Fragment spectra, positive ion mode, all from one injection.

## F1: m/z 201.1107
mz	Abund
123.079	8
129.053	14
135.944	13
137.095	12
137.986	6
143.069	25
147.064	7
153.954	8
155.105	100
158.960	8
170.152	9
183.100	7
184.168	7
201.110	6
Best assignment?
Ion C10H17O4+, likely [M+H]+ of C10H16O4; structure open. Elutes at 3.7 min.
Annotated peaks: m/z 201.110 C10H17O4+ precursor; m/z 183.100 C10H15O3+ (loss of H2O); m/z 155.105 C9H15O2+ (loss of CH2O2); m/z 147.064 C6H11O4+ (loss of C4H6); m/z 143.069 C7H11O3+ (loss of C3H6O); m/z 137.095 C9H13O+ (loss of CH2O2 + H2O); m/z 129.053 C6H9O3+ (loss of C4H8O); m/z 123.079 C8H11O+ (loss of C2H6O3)

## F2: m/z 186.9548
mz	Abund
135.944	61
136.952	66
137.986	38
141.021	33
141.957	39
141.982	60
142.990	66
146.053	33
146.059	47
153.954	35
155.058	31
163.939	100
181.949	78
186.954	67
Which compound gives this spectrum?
Reads as inorganic or metal-containing ion. Elutes at 3.7 min.

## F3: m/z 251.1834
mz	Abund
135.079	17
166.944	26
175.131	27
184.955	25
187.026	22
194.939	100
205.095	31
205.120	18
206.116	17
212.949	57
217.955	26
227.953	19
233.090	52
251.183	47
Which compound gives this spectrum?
No confident formula. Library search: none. Elutes at 3.8 min.

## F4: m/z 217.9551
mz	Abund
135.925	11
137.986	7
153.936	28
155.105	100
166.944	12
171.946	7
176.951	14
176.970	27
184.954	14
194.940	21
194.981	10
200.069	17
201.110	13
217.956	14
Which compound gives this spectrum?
Reads as inorganic or metal-containing ion. This scan alone may not settle the call. Elutes at 3.8 min.

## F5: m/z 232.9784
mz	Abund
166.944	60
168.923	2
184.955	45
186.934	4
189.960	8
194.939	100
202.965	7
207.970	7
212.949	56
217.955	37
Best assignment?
Reads as inorganic or metal-containing ion. Elutes at 3.8 min.

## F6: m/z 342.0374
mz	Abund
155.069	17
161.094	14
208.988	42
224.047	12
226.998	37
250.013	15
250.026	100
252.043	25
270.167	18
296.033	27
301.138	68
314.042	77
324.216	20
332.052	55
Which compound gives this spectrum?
Mass differences fit CO to 314.042, CH2O2 to 296.033. Small ions: 155.069 C8H11O3+. No confident formula. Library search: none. Elutes at 3.8 min.

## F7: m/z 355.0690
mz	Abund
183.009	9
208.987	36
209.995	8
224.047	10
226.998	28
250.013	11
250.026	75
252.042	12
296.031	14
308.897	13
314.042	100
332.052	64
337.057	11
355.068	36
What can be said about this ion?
Reads as iron adduct ion (FeC14H21NO6+). Elutes at 3.8 min.

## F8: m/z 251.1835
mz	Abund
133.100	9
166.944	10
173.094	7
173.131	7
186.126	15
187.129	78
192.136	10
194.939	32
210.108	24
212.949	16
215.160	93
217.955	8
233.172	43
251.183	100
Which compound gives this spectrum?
Ion formula probably C12H27O5+. The call may need more than this one scan. Elutes at 3.9 min.

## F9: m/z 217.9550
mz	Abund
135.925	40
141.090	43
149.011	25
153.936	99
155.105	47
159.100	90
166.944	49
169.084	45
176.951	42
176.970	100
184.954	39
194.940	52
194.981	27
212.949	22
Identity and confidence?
Reads as inorganic or metal-containing ion. Elutes at 3.9 min.

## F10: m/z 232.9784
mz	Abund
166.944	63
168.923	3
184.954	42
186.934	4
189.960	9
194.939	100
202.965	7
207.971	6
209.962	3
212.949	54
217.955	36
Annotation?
Reads as inorganic or metal-containing ion. Elutes at 3.9 min.

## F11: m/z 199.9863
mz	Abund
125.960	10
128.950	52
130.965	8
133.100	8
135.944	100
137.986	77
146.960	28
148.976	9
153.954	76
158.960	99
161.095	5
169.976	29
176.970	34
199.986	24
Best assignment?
Reads as inorganic or metal-containing ion. Elutes at 3.9 min.

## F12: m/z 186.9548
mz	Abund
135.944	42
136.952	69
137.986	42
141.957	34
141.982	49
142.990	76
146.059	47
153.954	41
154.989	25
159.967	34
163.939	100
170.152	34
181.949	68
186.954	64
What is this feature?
Reads as inorganic or metal-containing ion. Elutes at 3.9 min.

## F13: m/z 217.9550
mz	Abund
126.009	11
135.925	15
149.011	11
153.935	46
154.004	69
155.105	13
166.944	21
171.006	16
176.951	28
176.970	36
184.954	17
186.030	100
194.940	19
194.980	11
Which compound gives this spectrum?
Reads as inorganic or metal-containing ion. This scan alone may not settle the call. Elutes at 4.0 min.

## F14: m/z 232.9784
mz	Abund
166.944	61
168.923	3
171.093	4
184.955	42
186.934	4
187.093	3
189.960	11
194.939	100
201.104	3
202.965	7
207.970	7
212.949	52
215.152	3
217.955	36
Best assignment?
Reads as inorganic or metal-containing ion. Elutes at 4.0 min.

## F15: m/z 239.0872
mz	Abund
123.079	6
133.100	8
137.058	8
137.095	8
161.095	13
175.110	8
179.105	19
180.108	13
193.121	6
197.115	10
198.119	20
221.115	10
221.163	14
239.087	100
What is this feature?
Small ions: 137.095 C9H13O+, 123.079 C8H11O+. No confident formula. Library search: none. Elutes at 4.0 min.

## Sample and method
MS platform: Orbitrap Fusion
Preparation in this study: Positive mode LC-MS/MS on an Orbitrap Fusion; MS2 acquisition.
Study design: Interlaboratory comparison of LC-MS profiling of marine dissolved organic matter and algal extracts. Samples include algal extract alone, a marine DOM matrix, and mixtures of algal extract with the matrix at different proportions.
Method: positive mode, MS2, Orbitrap Fusion
Dataset: DOM Interlab-LCMS 2021 - lab20
